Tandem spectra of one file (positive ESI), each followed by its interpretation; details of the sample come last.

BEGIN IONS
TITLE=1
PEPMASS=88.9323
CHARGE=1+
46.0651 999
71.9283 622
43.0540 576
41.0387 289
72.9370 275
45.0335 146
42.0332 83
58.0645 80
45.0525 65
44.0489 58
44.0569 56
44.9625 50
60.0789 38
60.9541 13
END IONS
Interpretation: Likely iron adduct ion: FeHO2+. Retention 98.0 min.

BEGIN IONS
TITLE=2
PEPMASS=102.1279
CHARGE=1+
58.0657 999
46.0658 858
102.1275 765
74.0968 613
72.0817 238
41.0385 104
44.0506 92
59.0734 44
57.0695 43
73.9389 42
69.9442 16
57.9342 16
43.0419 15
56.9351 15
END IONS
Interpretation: [M+H]+ of C6H15N; a weak lead is Triethylamine, CCN(CC)CC or something close to it. Likely class: Organonitrogen compounds. Retention 98.1 min.
Peaks: 102.1275 C6H16N+ precursor; 74.0968 C4H12N+ loss of C2H4; 58.0657 C3H8N+ loss of C3H8; 57.0695 C4H9+ loss of C2H7N; 46.0658 C2H8N+ loss of C4H8; 41.0385 C3H5+ loss of C3H11N
Candidates for C6H15N [M+H]+, with the chance of each: Triethylamine, CCN(CC)CC, p=0.48; not listed, p=0.52

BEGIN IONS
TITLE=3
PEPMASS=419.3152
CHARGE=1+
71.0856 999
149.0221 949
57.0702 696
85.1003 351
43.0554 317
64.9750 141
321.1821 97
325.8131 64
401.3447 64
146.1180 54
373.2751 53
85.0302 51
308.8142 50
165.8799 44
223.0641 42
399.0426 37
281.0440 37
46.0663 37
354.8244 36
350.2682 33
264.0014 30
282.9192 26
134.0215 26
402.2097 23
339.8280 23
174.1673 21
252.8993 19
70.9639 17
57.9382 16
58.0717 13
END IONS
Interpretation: Ion formula probably C26H43O4+. This spectrum alone may not be enough to confirm it. Retention 98.1 min.
Peaks: 149.0221 C8H5O3+; 85.1003 C6H13+; 71.0856 C5H11+; 57.0702 C4H9+

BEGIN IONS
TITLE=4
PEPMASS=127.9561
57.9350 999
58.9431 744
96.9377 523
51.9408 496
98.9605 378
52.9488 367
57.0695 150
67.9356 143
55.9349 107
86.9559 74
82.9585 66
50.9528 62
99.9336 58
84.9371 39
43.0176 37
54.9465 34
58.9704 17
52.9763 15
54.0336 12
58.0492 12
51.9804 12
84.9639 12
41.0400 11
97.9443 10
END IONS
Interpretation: Reads as inorganic or metal-containing ion. Retention 98.1 min.

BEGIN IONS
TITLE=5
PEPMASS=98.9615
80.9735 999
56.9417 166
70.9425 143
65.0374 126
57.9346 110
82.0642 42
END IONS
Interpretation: Reads as inorganic or metal-containing ion. Retention 98.3 min.

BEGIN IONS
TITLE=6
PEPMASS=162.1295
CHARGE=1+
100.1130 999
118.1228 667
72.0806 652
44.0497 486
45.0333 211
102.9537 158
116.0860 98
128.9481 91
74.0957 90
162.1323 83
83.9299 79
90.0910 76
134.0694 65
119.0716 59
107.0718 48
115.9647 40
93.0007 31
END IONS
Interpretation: Low-mass fragments fit 74.0957 C4H12N+, 72.0806 C4H10N+, 44.0497 C2H6N+. Retention 98.4 min.

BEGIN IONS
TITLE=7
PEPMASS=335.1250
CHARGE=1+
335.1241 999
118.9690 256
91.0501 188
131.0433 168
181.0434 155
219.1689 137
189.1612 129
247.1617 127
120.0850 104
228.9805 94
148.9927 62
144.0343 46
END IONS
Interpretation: Ion formula probably C19H20NaO4+. This scan alone may not settle the call. Retention 98.4 min.

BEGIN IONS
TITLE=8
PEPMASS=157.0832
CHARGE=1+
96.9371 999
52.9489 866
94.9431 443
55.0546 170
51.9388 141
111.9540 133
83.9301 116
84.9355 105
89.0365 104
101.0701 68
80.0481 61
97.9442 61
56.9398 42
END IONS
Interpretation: Reads as inorganic or metal-containing ion. Retention 98.5 min.

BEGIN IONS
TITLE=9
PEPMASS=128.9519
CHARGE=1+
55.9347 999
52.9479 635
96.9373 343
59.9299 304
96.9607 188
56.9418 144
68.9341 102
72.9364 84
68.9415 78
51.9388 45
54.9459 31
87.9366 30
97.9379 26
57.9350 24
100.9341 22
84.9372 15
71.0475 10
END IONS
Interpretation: Reads as inorganic or metal-containing ion. Retention 98.5 min.

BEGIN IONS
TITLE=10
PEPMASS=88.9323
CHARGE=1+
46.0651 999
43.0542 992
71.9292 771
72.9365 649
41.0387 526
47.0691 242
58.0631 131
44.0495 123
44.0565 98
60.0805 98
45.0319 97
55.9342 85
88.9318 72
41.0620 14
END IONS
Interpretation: Likely iron adduct ion: FeHO2+. Retention 98.6 min.

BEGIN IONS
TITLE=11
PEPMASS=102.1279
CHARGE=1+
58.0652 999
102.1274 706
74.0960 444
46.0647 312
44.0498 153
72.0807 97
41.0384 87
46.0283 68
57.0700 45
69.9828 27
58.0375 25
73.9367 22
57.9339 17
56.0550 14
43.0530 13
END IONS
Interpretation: [M+H]+ of C6H15N; a weak lead is Triethylamine, CCN(CC)CC or something close to it. Likely class: Organonitrogen compounds. Retention 98.6 min.
Peaks: 102.1274 C6H16N+ precursor; 74.0960 C4H12N+ loss of C2H4; 72.0807 C4H10N+ loss of C2H6; 58.0652 C3H8N+ loss of C3H8; 57.0700 C4H9+ loss of C2H7N; 46.0647 C2H8N+ loss of C4H8; 44.0498 C2H6N+ loss of C4H10; 41.0384 C3H5+ loss of C3H11N
Candidates for C6H15N [M+H]+, with the chance of each: Triethylamine, CCN(CC)CC, p=0.48; not listed, p=0.52

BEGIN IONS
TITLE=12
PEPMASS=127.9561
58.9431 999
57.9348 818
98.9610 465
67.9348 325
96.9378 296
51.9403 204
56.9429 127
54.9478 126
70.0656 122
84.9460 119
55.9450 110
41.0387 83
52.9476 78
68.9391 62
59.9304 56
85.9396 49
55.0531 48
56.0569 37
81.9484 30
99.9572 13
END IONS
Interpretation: Reads as inorganic or metal-containing ion. Retention 98.8 min.

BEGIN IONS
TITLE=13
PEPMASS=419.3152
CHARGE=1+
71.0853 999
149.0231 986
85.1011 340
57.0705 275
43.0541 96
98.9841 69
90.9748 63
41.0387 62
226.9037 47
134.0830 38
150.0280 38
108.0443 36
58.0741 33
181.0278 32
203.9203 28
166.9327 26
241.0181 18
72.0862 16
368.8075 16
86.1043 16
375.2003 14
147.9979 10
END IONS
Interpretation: Candidate ion formulas, none certain: C26H43O4+ (score 0.73, explains 62%). Top candidate: [M+H]+ of C26H42O4. If C26H43O4+: main product ions: 149.0231 C8H5O3+, 85.1011 C6H13+, 71.0853 C5H11+, 57.0705 C4H9+, 43.0541 C3H7+, 41.0387 C3H5+. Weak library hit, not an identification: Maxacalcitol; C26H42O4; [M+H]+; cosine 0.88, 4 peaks. Retention 98.9 min.

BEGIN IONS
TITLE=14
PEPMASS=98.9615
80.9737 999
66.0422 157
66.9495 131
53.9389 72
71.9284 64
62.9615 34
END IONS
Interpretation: Reads as inorganic or metal-containing ion. Retention 98.9 min.

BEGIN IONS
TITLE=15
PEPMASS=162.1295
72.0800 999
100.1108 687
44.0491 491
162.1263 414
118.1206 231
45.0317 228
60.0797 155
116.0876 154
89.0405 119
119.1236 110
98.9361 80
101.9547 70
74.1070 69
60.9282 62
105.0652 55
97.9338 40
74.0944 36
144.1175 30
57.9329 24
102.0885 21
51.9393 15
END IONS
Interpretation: Losses from the precursor: C2H6O to 116.0876. Low-mass fragments fit 72.0800 C4H10N+, 44.0491 C2H6N+. Retention 99.0 min.

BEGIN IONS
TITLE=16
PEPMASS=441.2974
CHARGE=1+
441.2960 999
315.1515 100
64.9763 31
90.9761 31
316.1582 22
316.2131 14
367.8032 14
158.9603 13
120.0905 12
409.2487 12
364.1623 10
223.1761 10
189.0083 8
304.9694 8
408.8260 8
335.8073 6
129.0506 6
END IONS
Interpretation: Ion formula probably C26H42NaO4+. This scan alone may not settle the call. Retention 99.0 min.

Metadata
Sample origin: Homo sapiens
Instrument: 6545 Q-TOF LC/MS
Data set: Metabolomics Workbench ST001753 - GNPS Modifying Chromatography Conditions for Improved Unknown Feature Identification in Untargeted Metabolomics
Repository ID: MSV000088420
